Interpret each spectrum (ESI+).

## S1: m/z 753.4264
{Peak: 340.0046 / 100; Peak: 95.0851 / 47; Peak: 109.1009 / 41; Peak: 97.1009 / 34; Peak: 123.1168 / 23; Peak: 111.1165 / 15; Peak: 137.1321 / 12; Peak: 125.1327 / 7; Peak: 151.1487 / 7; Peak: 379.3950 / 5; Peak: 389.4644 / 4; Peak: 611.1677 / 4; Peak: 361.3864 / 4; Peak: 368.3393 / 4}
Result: Fragments with one fitting formula: 151.1487 C11H19+, 137.1321 C10H17+, 125.1327 C9H17+, 123.1168 C9H15+, 111.1165 C8H15+, 109.1009 C8H13+, 97.1009 C7H13+, 95.0851 C7H11+. Retention 3851 s.

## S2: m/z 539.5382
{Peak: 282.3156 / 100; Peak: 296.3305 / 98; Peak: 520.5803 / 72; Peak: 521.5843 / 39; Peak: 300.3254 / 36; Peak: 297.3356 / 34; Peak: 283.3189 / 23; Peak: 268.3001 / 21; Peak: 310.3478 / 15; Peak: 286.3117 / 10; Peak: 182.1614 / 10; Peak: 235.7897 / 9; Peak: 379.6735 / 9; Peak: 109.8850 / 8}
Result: Ion formula C35H71O3+; adduct and structure open. This scan alone may not settle the call. Retention 4003 s.

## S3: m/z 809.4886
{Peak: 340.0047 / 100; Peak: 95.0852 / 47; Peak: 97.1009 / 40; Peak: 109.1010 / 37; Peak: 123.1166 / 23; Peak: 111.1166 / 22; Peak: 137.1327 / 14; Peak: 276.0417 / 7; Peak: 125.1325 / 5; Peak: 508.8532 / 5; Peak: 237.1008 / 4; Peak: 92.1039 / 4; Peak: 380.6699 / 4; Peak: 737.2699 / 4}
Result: Fragments with one fitting formula: 137.1327 C10H17+, 125.1325 C9H17+, 123.1166 C9H15+, 111.1166 C8H15+, 109.1010 C8H13+, 97.1009 C7H13+, 95.0852 C7H11+. Retention 4040 s.

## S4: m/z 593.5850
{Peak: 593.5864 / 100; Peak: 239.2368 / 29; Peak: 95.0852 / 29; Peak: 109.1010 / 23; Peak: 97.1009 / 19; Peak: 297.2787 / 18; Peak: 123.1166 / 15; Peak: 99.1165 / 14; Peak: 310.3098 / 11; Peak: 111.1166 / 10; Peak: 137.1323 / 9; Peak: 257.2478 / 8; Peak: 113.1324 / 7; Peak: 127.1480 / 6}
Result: Ion formula probably C39H77O3+. This scan alone may not settle the call. Confidence 0.67. Retention 4006 s.
Assigned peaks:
  95.0852 = C7H11+
  97.1009 = C7H13+
  99.1165 = C7H15+
  109.1010 = C8H13+
  111.1166 = C8H15+
  113.1324 = C8H17+
  123.1166 = C9H15+
  127.1480 = C9H19+
  137.1323 = C10H17+
  239.2368 = C16H31O+
  257.2478 = C16H33O2+
  297.2787 = C19H37O2+
  593.5864 = C39H77O3+ (precursor)

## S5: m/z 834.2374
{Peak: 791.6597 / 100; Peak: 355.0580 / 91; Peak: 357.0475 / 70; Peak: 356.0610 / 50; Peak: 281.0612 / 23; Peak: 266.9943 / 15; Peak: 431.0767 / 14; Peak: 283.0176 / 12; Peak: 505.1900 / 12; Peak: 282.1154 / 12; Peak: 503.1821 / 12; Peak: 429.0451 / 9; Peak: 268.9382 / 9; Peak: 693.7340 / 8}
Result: Reads as siloxane background ion. This scan alone may not settle the call. Confidence 0.93. Retention 3910 s.

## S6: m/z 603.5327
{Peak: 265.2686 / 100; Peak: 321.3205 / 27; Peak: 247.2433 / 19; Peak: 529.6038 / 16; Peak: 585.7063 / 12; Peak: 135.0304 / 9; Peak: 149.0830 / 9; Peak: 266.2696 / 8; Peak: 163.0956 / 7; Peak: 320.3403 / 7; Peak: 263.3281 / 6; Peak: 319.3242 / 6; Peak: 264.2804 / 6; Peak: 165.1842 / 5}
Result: Ion formula C39H71O4+; adduct and structure open. This scan alone may not settle the call. Some main peaks are unassigned, so the spectrum may be mixed. Retention 3997 s.

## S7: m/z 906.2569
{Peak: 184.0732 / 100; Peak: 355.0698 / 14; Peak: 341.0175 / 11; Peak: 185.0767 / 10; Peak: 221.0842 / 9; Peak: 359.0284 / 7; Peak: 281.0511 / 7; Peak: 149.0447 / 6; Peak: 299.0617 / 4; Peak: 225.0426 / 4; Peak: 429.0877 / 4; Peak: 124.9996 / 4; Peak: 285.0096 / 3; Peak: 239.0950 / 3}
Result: Reads as siloxane background ion. Confidence 0.95. Retention 3987 s.

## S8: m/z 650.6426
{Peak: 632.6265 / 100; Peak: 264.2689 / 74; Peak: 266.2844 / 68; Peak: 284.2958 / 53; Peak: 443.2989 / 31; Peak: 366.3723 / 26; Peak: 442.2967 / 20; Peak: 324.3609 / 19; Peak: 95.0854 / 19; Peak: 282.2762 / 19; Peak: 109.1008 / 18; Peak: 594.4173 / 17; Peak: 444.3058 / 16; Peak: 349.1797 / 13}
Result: Ion formula C42H84NO3+; adduct and structure open. Class: Sphingolipids. Confidence 1.00. Retention 3932 s.
Assigned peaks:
  95.0854 = C7H11+
  109.1008 = C8H13+
  264.2689 = C18H34N+
  266.2844 = C18H36N+
  284.2958 = C18H38NO+
  324.3609 = C22H46N+
  366.3723 = C24H48NO+

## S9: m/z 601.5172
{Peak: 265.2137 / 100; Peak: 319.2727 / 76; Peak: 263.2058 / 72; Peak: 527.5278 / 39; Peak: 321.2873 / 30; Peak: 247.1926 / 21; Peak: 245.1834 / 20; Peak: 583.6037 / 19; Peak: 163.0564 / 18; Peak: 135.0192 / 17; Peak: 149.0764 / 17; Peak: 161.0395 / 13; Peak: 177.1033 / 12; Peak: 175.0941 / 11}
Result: Ion formula probably C39H69O4+. This scan alone may not settle the call. Some main peaks are unassigned, so the spectrum may be mixed. Retention 3957 s.

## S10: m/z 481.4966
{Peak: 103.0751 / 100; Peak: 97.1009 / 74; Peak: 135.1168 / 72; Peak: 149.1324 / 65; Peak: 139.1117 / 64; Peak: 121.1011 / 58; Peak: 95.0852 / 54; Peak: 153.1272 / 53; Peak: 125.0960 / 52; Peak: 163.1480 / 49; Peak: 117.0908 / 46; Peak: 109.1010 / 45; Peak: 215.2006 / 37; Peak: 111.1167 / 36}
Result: Ion formula probably C32H65O2+. Class: Fatty Acyls. Confidence 0.81. Retention 4042 s.
Assigned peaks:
  95.0852 = C7H11+
  97.1009 = C7H13+
  103.0751 = C5H11O2+
  109.1010 = C8H13+
  111.1167 = C8H15+
  117.0908 = C6H13O2+
  121.1011 = C9H13+
  125.0960 = C8H13O+
  135.1168 = C10H15+
  139.1117 = C9H15O+
  149.1324 = C11H17+
  153.1272 = C10H17O+
  163.1480 = C12H19+
  215.2006 = C13H27O2+

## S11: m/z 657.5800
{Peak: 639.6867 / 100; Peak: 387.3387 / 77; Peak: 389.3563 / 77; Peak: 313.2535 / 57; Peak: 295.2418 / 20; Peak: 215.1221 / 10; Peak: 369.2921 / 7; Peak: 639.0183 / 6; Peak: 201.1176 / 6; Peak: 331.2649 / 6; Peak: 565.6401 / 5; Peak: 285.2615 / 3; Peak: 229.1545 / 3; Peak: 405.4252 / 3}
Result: Ion formula probably C43H77O4+. Some main peaks are unassigned, so the spectrum may be mixed. Retention 3844 s.

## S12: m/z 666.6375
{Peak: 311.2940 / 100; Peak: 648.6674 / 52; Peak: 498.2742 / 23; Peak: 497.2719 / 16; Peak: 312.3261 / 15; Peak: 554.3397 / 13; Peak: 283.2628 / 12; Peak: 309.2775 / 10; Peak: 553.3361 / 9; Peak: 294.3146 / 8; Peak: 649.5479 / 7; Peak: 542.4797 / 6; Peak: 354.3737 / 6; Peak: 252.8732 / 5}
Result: Ion formula probably C42H84NO4+. Retention 3878 s.
Assigned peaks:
  283.2628 = C18H35O2+
  294.3146 = C20H40N+
  309.2775 = C20H37O2+
  311.2940 = C20H39O2+
  312.3261 = C20H42NO+
  354.3737 = C23H48NO+

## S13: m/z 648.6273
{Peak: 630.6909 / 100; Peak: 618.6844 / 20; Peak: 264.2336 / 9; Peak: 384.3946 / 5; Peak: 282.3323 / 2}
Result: Ion formula C42H82NO3+; adduct and structure open. This scan alone may not settle the call. Some main peaks are unassigned, so the spectrum may be mixed. Retention 3886 s.

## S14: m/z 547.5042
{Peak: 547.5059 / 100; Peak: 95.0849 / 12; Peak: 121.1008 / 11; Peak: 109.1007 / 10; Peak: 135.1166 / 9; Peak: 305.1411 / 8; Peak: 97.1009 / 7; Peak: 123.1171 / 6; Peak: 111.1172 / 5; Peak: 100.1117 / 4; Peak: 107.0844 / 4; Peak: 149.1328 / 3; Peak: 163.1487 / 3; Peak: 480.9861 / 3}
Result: Ion formula probably C34H68NaO3+. This ion alone may not settle the call. Confidence 0.69. Retention 3946 s.
Assigned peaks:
  95.0849 = C7H11+
  97.1009 = C7H13+
  109.1007 = C8H13+
  111.1172 = C8H15+
  121.1008 = C9H13+
  123.1171 = C9H15+
  135.1166 = C10H15+
  149.1328 = C11H17+
  163.1487 = C12H19+
  547.5059 = C34H68NaO3+ (precursor)

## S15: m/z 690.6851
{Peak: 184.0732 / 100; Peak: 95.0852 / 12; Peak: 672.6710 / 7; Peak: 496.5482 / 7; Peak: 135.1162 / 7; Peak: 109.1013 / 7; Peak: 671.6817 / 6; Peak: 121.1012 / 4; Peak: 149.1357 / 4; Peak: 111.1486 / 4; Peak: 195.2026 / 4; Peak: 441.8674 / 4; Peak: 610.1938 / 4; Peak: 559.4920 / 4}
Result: Fragments with one fitting formula: 135.1162 C10H15+, 109.1013 C8H13+, 95.0852 C7H11+. Retention 3846 s.

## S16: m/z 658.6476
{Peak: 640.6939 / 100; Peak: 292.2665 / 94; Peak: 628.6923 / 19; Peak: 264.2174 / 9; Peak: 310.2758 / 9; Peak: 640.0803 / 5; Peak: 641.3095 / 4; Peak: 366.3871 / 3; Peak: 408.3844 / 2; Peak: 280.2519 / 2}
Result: Ion formula C44H84NO2+; adduct and structure open. This scan alone may not settle the call. Some main peaks are unassigned, so the spectrum may be mixed. Retention 3926 s.

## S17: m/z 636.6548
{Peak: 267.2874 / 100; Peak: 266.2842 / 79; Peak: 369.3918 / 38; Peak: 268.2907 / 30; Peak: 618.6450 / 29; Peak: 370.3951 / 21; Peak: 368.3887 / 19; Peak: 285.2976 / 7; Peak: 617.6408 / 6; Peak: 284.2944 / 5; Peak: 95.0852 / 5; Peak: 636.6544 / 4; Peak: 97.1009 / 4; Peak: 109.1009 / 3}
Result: Ion formula probably C42H84NO2+. The selected precursor is its M+2 isotope peak. Retention 3951 s.

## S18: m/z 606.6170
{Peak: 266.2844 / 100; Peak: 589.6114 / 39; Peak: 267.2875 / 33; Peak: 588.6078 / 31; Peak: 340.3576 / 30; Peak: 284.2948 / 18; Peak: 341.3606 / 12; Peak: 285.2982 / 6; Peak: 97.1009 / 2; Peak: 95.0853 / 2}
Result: Likely formula C40H79NO2 ([M+H]+, ion C40H80NO2+). Confidence 0.89. Retention 3845 s.
Assigned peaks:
  266.2844 = C18H36N+
  284.2948 = C18H38NO+
  340.3576 = C22H46NO+
  588.6078 = C40H78NO+ (loss of H2O)
Candidates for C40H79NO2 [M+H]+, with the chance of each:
  N-[(E,2S,3R)-3-hydroxyoctadec-4-en-2-yl]docosanamide, CCCCCCCCCCCCCC=CC(O)C(C)NC(=O)CCCCCCCCCCCCCCCCCCCCC, p=0.30
  not listed, p=0.70

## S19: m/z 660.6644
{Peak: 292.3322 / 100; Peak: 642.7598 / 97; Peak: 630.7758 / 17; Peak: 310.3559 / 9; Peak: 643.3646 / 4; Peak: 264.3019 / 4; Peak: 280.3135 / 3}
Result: Ion formula C44H86NO2+; adduct and structure open. This scan alone may not settle the call. Some main peaks are unassigned, so the spectrum may be mixed. Retention 4017 s.

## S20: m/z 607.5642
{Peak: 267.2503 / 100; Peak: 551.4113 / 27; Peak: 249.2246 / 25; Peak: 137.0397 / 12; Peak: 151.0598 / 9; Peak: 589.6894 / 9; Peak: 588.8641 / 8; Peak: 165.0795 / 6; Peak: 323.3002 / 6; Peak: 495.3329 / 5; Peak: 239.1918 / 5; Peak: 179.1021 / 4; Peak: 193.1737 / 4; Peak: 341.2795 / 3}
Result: Ion formula C39H75O4+; adduct and structure open. This scan alone may not settle the call. Retention 3911 s.

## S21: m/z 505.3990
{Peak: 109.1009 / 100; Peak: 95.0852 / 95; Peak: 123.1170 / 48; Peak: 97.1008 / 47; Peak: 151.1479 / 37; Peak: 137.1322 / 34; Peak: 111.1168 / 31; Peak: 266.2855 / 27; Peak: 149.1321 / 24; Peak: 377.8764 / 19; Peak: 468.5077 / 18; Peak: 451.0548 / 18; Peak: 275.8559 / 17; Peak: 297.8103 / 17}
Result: Ion formula probably C30H53N2O4+. This scan alone may not settle the call. Confidence 0.73. Retention 3889 s.
Assigned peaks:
  95.0852 = C7H11+
  97.1008 = C7H13+
  109.1009 = C8H13+
  111.1168 = C8H15+
  123.1170 = C9H15+
  137.1322 = C10H17+
  149.1321 = C11H17+
  151.1479 = C11H19+

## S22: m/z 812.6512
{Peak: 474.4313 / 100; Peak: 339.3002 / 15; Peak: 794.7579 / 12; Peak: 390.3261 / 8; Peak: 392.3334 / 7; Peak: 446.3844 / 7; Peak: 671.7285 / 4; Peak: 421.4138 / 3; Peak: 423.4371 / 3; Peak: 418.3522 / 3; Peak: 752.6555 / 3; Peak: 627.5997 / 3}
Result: Likely formula C47H90NO7P ([M+H]+, ion C47H91NO7P+). This scan alone may not settle the call. Confidence 0.92. Retention 3906 s.
Assigned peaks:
  474.4313 = C31H56NO2+

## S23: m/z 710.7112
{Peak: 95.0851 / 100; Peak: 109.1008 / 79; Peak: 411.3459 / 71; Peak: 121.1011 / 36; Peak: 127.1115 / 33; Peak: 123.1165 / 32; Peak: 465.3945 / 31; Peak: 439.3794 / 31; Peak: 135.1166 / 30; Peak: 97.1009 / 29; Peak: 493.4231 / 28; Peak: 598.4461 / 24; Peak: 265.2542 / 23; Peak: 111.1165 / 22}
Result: Fragments with one fitting formula: 135.1166 C10H15+, 127.1115 C8H15O+, 123.1165 C9H15+, 121.1011 C9H13+, 111.1165 C8H15+, 109.1008 C8H13+, 97.1009 C7H13+, 95.0851 C7H11+. Retention 3976 s.

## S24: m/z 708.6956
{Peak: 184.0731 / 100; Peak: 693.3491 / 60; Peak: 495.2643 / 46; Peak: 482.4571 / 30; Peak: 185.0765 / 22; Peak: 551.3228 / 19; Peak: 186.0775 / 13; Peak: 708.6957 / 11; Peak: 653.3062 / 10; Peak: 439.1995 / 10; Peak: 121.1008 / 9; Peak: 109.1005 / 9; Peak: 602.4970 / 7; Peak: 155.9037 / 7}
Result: Fragments with one fitting formula: 121.1008 C9H13+, 109.1005 C8H13+. Retention 3940 s.

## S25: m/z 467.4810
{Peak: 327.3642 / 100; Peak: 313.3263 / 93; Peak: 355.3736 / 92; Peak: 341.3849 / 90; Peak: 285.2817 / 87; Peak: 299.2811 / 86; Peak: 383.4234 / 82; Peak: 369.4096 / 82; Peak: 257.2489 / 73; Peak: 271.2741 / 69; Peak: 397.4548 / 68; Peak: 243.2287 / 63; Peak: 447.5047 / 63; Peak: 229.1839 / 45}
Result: Ion formula probably C31H63O2+. This scan alone may not settle the call. Some main peaks are unassigned, so the spectrum may be mixed. Retention 4002 s.

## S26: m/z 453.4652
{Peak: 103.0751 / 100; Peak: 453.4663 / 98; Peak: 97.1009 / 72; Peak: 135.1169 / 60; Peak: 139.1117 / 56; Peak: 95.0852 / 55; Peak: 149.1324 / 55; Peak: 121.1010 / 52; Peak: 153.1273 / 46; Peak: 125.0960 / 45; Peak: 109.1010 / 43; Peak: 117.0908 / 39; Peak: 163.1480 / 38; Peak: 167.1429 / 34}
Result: Tentatively methyl nonacosanoate, CCCCCCCCCCCCCCCCCCCCCCCCCCCCC(=O)OC or a related isomer (C30H60O2, [M+H]+). Class: Fatty Acyls. Confidence 0.51. Retention 3945 s.
Assigned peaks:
  95.0852 = C7H11+
  97.1009 = C7H13+
  103.0751 = C5H11O2+
  109.1010 = C8H13+
  117.0908 = C6H13O2+
  121.1010 = C9H13+
  125.0960 = C8H13O+
  135.1169 = C10H15+
  139.1117 = C9H15O+
  149.1324 = C11H17+
  153.1273 = C10H17O+
  163.1480 = C12H19+
  167.1429 = C11H19O+
  453.4663 = C30H61O2+ (precursor)
Candidates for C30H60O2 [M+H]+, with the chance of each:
  methyl nonacosanoate, CCCCCCCCCCCCCCCCCCCCCCCCCCCCC(=O)OC, p=0.37
  ethyl octacosanoate, CCCCCCCCCCCCCCCCCCCCCCCCCCCC(=O)OCC, p=0.06
  Octyl docosanoate, CCCCCCCCCCCCCCCCCCCCCC(=O)OCCCCCCCC, p=0.04
  not listed, p=0.53

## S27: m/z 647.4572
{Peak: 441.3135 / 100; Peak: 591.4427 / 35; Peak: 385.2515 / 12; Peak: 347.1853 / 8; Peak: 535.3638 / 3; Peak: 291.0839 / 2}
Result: Ion formula C42H64O3P+; adduct and structure open. This scan alone may not settle the call. Retention 3933 s.

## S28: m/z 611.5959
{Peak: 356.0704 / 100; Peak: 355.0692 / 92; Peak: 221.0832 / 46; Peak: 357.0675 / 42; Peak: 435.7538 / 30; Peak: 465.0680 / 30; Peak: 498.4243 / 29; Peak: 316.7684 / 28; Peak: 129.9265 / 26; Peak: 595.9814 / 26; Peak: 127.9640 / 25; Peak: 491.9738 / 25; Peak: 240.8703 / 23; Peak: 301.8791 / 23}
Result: Ion formula C39H79O4+; adduct and structure open. This scan alone may not settle the call. Retention 4008 s.

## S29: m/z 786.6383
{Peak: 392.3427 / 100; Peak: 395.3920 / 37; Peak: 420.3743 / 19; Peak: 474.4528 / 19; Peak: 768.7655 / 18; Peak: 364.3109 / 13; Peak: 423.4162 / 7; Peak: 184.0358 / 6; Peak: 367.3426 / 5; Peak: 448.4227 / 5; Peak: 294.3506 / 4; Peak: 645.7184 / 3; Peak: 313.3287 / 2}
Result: A weak lead: PE O-40:2, C45H88NO7P, [M+H]+. This scan alone may not settle the call. Confidence 0.52. Retention 3898 s.
Assigned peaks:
  184.0358 = C4H11NO5P+
  474.4528 = C28H60NO4+

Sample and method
Sample origin: Homo sapiens
Instrument: LTQ Orbitrap Velos
Run details: method: lipidomics, positive mode; time: 24 hours; treatment: mock infection; material: Calu-3 2B4 cells
Data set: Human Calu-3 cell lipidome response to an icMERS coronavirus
